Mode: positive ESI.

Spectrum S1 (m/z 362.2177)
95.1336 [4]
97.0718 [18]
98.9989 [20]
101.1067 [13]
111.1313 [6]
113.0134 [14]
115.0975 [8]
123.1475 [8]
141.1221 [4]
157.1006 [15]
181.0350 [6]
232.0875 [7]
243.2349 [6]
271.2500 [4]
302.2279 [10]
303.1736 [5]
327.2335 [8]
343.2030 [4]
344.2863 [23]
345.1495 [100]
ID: Ion formula C17H32NO7+; adduct and structure open. This scan alone may not settle the call. Retention 799 s.

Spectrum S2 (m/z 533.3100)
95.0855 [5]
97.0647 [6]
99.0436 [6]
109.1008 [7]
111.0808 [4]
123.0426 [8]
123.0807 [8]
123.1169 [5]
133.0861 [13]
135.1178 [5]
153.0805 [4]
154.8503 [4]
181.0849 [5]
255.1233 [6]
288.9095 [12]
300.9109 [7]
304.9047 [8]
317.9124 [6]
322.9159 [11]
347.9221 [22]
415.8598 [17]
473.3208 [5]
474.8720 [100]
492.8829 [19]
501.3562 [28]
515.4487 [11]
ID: Best ion formula, uncertain: C28H46NaO8+. This scan alone may not settle the call. Some main peaks are unassigned, so the spectrum may be mixed. Retention 794 s.

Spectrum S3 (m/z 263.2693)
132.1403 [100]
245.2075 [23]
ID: Best ion formula, uncertain: C14H35N2O2+. This scan alone may not settle the call. Some main peaks are unassigned, so the spectrum may be mixed. Retention 791 s.

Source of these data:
Organism: Homo sapiens
MS platform: LTQ Velos ETD
Study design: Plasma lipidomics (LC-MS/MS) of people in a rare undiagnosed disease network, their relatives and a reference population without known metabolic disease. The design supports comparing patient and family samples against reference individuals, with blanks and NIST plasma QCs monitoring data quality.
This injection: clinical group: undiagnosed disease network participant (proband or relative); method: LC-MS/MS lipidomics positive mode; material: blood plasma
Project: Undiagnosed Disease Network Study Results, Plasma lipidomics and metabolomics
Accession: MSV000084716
